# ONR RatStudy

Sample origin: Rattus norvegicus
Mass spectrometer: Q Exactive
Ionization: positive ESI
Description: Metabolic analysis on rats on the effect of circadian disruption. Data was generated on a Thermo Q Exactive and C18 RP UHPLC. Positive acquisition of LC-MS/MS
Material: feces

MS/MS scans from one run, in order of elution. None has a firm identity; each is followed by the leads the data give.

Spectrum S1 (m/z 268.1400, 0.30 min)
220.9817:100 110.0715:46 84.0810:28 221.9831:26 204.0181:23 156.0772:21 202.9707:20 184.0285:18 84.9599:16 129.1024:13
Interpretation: Tentative composition C10H22NO7+. This ion alone may not settle the call. Much of the strong signal is not assigned to this ion.

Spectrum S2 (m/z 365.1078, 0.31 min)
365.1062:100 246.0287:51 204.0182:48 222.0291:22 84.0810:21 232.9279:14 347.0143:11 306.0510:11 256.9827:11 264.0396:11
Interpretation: Reads as iron adduct ion (FeC14H29O5S+).

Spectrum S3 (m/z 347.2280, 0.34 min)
173.1286:100(C8H17N2O2+) 84.0810:74(C5H10N+) 129.1024:74(C6H13N2O+) 147.0765:68(C5H11N2O3+) 147.1129:68(C6H15N2O2+) 347.2298:58(precursor) 130.0864:45(C6H12NO2+) 130.0500:39(C5H8NO3+) 86.0966:26(C5H12N+) 70.0655:24(C4H8N+)
Interpretation: Tentatively serylisoleucyllysine, CCC(C)C(NC(=O)C(N)CO)C(=O)NC(CCCCN)C(=O)O or a related isomer (C15H30N4O5, [M+H]+).
Structure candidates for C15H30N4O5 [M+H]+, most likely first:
- isoleucylseryllysine, CCC(C)C(N)C(=O)NC(CO)C(=O)NC(CCCCN)C(=O)O (0.13)
- Leu-Ser-Lys, CC(C)CC(N)C(=O)NC(CO)C(=O)NC(CCCCN)C(=O)O (0.09)
- serylisoleucyllysine, CCC(C)C(NC(=O)C(N)CO)C(=O)NC(CCCCN)C(=O)O (0.06)
- serylleucyllysine, CC(C)CC(NC(=O)C(N)CO)C(=O)NC(CCCCN)C(=O)O (0.05)
- not listed (0.67)

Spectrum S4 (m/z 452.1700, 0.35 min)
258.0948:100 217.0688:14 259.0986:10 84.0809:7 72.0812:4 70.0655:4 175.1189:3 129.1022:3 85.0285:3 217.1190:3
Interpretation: Low-mass fragments fit 84.0809 C5H10N+. Ranked ion formulas (unconfirmed): C17H30N3O9S+ 0.10. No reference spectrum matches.

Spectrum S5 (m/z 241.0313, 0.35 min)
129.1023:100(C6H13N2O+) 84.0810:98(C5H10N+) 72.0811:85(C4H10N+) 151.9836:67(C3H6NO2S2+ (loss of C3H7NO2)) 110.0714:65 120.0115:57(C3H6NO2S+) 70.0655:50(C4H8N+) 86.0966:32(C5H12N+) 122.0270:30(C3H8NO2S+) 156.0770:27
Interpretation: [M+H]+ of C6H12N2O4S2, probably Cystine, NC(CSSCC(N)C(=O)O)C(=O)O. This scan alone may not settle the call.
Structure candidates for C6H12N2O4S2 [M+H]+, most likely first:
- Cystine, NC(CSSCC(N)C(=O)O)C(=O)O (0.80)
- not listed (0.20)

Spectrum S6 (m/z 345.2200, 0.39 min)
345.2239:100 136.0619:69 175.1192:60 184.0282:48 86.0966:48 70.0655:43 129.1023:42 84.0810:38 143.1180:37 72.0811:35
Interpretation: Low-mass fragments fit 86.0966 C5H12N+, 84.0810 C5H10N+, 72.0811 C4H10N+, 70.0655 C4H8N+. Formula: undetermined. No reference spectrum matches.

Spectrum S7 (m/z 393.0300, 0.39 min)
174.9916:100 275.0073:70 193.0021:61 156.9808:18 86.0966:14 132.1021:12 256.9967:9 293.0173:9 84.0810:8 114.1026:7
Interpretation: Low-mass fragments fit 86.0966 C5H12N+, 84.0810 C5H10N+. Formula: undetermined. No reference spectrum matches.

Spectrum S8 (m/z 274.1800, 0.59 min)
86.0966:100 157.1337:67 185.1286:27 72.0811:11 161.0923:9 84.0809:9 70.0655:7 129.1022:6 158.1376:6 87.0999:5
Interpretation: Low-mass fragments fit 86.0966 C5H12N+, 84.0809 C5H10N+, 72.0811 C4H10N+, 70.0655 C4H8N+. Formula: undetermined. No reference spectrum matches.

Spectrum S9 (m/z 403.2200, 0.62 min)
86.0966:100(C5H12N+) 70.0655:75(C4H8N+) 74.0604:52(C3H8NO+) 72.0811:49(C4H10N+) 217.1184:44(C9H17N2O4+) 84.0811:31(C5H10N+) 110.0715:29(C5H8N3+) 129.1023:25(C6H13N2O+) 161.0924:25(C6H13N2O3+) 215.1394:23(C10H19N2O3+)
Interpretation: Ion C17H31N4O7+, likely [M+H]+ of C17H30N4O7; structure open. This scan alone may not settle the call.

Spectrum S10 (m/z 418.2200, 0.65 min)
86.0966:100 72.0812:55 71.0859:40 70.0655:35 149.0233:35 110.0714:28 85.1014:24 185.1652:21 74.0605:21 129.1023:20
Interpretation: Low-mass fragments fit 86.0966 C5H12N+, 85.1014 C6H13+, 74.0605 C3H8NO+, 72.0812 C4H10N+, 71.0859 C5H11+, 70.0655 C4H8N+. Formula: undetermined. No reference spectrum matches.

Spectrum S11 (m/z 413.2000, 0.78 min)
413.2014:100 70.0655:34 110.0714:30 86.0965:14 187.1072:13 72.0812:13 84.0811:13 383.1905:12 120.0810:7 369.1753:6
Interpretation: Losses from the precursor: CH2O to 383.1905. Low-mass fragments fit 120.0810 C8H10N+, 86.0965 C5H12N+, 84.0811 C5H10N+, 72.0812 C4H10N+, 70.0655 C4H8N+. Formula: undetermined. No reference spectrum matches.

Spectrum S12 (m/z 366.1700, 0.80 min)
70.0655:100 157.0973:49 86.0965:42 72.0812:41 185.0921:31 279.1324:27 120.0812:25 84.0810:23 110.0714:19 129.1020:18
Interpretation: Low-mass fragments fit 120.0812 C8H10N+, 86.0965 C5H12N+, 84.0810 C5H10N+, 72.0812 C4H10N+, 70.0655 C4H8N+. Formula: undetermined. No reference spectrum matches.

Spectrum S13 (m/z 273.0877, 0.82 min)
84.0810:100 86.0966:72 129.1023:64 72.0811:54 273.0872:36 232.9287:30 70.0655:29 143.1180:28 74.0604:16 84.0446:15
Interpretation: Low-mass fragments fit 84.0446 C4H6NO+, 74.0604 C3H8NO+, 72.0811 C4H10N+, 70.0655 C4H8N+. Formula: undetermined. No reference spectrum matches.

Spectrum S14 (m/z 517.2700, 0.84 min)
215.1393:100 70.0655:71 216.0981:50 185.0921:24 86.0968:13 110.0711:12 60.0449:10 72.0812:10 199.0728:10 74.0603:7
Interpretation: Low-mass fragments fit 86.0968 C5H12N+, 74.0603 C3H8NO+, 72.0812 C4H10N+, 70.0655 C4H8N+, 60.0449 C2H6NO+. Ranked ion formulas (unconfirmed): C31H37N2O5+ 0.17. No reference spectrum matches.

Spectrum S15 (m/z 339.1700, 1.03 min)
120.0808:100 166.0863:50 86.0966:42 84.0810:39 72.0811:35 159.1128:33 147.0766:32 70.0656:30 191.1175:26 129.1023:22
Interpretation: Ranked ion formulas (unconfirmed): C20H23N2O3+ 0.61. The first would be C20H22N2O3 as [M+H]+. If C20H23N2O3+: fragment formulas: 191.1175 C11H15N2O+, 166.0863 C9H12NO2+, 159.1128 C7H15N2O2+, 147.0766 C5H11N2O3+, 129.1023 C6H13N2O+, 120.0808 C8H10N+, 86.0966 C5H12N+, 84.0810 C5H10N+, 72.0811 C4H10N+, 70.0656 C4H8N+. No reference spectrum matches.

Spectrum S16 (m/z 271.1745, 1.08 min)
72.0811:100(C4H10N+) 86.0966:95(C5H12N+) 70.0655:77(C4H8N+) 84.0810:28(C5H10N+) 129.1023:24(C6H13N2O+) 157.1087:20(C6H13N4O+) 116.0709:20(C5H10NO2+) 175.1190:20(C6H15N4O2+ (loss of C6H8O)) 128.1070:19(C7H14NO+) 242.1983:19
Interpretation: Tentative composition C12H23N4O3+.
Structure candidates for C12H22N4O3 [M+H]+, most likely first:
- CCCC=CC(=O)NC(CCCNC(=N)N)C(=O)O (in silico) (0.11)
- not listed (0.89)

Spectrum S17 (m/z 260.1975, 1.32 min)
86.0966:100(C5H12N+) 84.0810:54(C5H10N+) 129.1023:45(C6H13N2O+) 72.0812:40(C4H10N+) 120.0807:37(C8H10N+) 147.1130:35(C6H15N2O2+) 70.0655:27(C4H8N+) 132.1022:27(C6H14NO2+) 100.0757:25(C5H10NO+) 130.0865:23(C6H12NO2+)
Interpretation: Tentatively Lysyl-Isoleucine, CCC(C)C(NC(=O)C(N)CCCCN)C(=O)O or a related isomer (C12H25N3O3, [M+H]+).

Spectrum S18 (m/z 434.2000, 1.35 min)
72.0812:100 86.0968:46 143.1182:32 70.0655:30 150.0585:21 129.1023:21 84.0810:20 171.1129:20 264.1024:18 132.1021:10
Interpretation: Low-mass fragments fit 86.0968 C5H12N+, 84.0810 C5H10N+, 72.0812 C4H10N+, 70.0655 C4H8N+. Formula: undetermined. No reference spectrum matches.

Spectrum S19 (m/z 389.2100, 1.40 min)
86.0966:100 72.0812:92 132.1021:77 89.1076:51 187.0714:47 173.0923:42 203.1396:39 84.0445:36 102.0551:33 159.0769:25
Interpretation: Low-mass fragments fit 102.0551 C4H8NO2+, 89.1076 C4H13N2+, 86.0966 C5H12N+, 84.0445 C4H6NO+, 72.0812 C4H10N+. Ranked ion formulas (unconfirmed): C18H33N2O5S+ 0.15. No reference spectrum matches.

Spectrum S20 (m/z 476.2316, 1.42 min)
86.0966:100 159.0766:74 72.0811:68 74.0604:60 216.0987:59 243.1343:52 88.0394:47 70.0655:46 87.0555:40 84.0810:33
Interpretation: Low-mass fragments fit 88.0394 C3H6NO2+, 87.0555 C3H7N2O+, 86.0966 C5H12N+, 84.0810 C5H10N+, 74.0604 C3H8NO+, 72.0811 C4H10N+, 70.0655 C4H8N+. Formula: undetermined. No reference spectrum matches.

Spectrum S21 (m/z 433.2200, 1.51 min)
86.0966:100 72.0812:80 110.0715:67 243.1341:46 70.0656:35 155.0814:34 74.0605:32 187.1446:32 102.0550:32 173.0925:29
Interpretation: Low-mass fragments fit 102.0550 C4H8NO2+, 86.0966 C5H12N+, 74.0605 C3H8NO+, 72.0812 C4H10N+, 70.0656 C4H8N+. Formula: undetermined. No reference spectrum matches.

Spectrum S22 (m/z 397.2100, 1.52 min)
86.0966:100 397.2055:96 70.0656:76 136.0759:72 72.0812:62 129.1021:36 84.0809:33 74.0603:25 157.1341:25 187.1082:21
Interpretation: Low-mass fragments fit 157.1341 C8H17N2O+, 86.0966 C5H12N+, 84.0809 C5H10N+, 74.0603 C3H8NO+, 72.0812 C4H10N+, 70.0656 C4H8N+. Formula: undetermined. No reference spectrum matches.

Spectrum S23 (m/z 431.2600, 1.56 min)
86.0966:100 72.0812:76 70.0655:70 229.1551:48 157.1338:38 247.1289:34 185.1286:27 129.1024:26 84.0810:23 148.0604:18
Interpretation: Low-mass fragments fit 86.0966 C5H12N+, 84.0810 C5H10N+, 72.0812 C4H10N+, 70.0655 C4H8N+. Formula: undetermined. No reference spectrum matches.

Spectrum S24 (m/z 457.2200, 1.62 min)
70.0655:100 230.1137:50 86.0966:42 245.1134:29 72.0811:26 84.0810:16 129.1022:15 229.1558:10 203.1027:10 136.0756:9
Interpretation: Low-mass fragments fit 86.0966 C5H12N+, 84.0810 C5H10N+, 72.0811 C4H10N+, 70.0655 C4H8N+. Formula: undetermined. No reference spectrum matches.

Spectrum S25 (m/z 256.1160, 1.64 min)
256.1156:100(precursor) 86.0966:25(C5H12N+) 84.0811:11(C5H10N+) 129.1387:10 110.0713:9 251.0705:8 112.1122:7(C7H14N+) 70.0655:7(C4H8N+) 72.0811:7(C4H10N+) 129.1022:6
Interpretation: Tentatively Hopantenic acid, CC(C)(CO)C(O)C(=O)NCCCC(=O)O (C10H19NO5, [M+Na]+).
Structure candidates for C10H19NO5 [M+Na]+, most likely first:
- Hopantenic acid, CC(C)(CO)C(O)C(=O)NCCCC(=O)O (0.62)
- not listed (0.38)

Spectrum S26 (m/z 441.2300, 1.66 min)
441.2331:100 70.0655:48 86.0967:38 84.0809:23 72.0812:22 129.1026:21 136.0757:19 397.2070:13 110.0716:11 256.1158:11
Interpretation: Low-mass fragments fit 86.0967 C5H12N+, 84.0809 C5H10N+, 72.0812 C4H10N+, 70.0655 C4H8N+. Ranked ion formulas (unconfirmed): C26H34ClN2O2+ 0.13. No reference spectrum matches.

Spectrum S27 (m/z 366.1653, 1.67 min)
120.0809:100(C8H10N+) 173.0923:79(C7H13N2O3+) 86.0966:62(C5H12N+) 72.0812:46(C4H10N+) 102.0551:44(C4H8NO2+) 201.0870:42(C8H13N2O4+) 166.0865:30(C9H12NO2+) 155.0816:29(C7H11N2O2+) 219.1498:28(C13H19N2O+) 70.0655:23(C4H8N+)
Interpretation: Tentatively Glu-Ala-Phe, CC(NC(=O)C(N)CCC(=O)O)C(=O)NC(Cc1ccccc1)C(=O)O or a related isomer (C17H23N3O6, [M+H]+).
Structure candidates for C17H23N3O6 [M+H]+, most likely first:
- Glu-Ala-Phe, CC(NC(=O)C(N)CCC(=O)O)C(=O)NC(Cc1ccccc1)C(=O)O (0.42)
- not listed (0.58)

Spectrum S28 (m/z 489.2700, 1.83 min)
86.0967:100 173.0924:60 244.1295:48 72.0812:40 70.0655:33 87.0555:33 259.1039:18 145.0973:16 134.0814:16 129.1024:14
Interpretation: Low-mass fragments fit 134.0814 C5H12NO3+, 87.0555 C3H7N2O+, 86.0967 C5H12N+, 72.0812 C4H10N+, 70.0655 C4H8N+. Formula: undetermined. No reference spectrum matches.

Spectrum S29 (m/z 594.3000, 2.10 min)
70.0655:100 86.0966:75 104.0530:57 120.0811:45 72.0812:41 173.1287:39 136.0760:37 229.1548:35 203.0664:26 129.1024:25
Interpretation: Low-mass fragments fit 120.0811 C8H10N+, 86.0966 C5H12N+, 72.0812 C4H10N+, 70.0655 C4H8N+. Formula: undetermined. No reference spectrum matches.

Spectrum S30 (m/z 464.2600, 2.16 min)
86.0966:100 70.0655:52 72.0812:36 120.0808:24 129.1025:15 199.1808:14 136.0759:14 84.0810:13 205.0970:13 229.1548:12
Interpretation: Low-mass fragments fit 120.0808 C8H10N+, 86.0966 C5H12N+, 84.0810 C5H10N+, 72.0812 C4H10N+, 70.0655 C4H8N+. Formula: undetermined. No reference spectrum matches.
